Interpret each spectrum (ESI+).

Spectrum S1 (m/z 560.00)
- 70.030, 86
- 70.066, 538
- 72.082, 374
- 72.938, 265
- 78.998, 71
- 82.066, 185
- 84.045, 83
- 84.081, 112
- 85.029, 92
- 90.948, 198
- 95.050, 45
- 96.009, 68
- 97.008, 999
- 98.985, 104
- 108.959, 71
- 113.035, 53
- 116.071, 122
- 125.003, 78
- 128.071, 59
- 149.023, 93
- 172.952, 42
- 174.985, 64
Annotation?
Likely inorganic or metal-containing ion. A better scan would help confirm this. Confidence 0.78. Retention 140 s.

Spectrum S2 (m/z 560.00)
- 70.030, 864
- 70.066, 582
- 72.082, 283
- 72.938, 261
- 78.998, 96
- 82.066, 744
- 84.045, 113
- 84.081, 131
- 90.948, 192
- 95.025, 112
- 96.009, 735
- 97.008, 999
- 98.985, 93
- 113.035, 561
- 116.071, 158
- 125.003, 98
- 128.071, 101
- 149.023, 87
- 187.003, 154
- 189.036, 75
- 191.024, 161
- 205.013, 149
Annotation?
Likely inorganic or metal-containing ion. A better scan would help confirm this. Confidence 0.78. Retention 142 s.

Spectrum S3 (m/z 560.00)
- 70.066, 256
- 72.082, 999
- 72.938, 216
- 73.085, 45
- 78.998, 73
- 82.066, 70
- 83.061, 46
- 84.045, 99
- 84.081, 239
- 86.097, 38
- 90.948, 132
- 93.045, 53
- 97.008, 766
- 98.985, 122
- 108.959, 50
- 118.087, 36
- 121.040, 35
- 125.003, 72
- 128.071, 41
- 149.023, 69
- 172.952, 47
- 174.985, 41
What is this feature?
Likely inorganic or metal-containing ion. A better scan would help confirm this. Confidence 0.78. Retention 135 s.

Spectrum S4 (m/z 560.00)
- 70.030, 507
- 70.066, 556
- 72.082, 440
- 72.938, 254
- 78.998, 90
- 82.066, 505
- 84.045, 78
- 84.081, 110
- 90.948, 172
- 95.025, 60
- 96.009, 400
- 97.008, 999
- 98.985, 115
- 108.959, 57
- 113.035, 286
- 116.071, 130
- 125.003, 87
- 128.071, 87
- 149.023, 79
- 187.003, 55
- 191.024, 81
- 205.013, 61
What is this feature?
Likely inorganic or metal-containing ion. A better scan would help confirm this. Confidence 0.78. Retention 141 s.

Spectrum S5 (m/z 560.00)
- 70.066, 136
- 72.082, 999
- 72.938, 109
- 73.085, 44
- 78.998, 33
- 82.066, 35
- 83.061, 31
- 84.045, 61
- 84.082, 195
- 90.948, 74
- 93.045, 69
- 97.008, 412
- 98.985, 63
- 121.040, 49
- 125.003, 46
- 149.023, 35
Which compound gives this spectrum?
Likely inorganic or metal-containing ion. A better scan would help confirm this. Confidence 0.78. Retention 134 s.

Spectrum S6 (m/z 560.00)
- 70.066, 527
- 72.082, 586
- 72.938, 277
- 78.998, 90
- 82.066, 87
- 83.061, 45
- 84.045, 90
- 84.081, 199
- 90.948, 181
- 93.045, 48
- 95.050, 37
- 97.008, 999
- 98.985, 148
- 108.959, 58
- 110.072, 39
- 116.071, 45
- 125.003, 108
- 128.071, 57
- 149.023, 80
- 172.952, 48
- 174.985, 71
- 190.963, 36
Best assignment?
Likely inorganic or metal-containing ion. A better scan would help confirm this. Confidence 0.78. Retention 136 s.

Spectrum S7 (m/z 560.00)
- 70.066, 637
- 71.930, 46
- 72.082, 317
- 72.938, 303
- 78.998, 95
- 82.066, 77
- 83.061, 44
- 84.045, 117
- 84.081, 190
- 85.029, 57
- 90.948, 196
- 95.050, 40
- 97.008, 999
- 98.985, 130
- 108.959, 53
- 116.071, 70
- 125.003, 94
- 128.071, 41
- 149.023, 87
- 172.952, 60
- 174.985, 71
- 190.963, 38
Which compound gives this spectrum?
Likely inorganic or metal-containing ion. A better scan would help confirm this. Confidence 0.78. Retention 137 s.

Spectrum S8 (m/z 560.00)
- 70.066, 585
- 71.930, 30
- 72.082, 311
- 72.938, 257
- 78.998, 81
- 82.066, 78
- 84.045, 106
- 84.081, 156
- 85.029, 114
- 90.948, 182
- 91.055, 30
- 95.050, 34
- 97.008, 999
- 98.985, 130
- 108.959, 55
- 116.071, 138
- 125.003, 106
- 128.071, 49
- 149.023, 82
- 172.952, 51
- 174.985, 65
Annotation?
Likely inorganic or metal-containing ion. A better scan would help confirm this. Confidence 0.78. Retention 139 s.

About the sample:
Mass spectrometer: Q Exactive
Run type: blank
Data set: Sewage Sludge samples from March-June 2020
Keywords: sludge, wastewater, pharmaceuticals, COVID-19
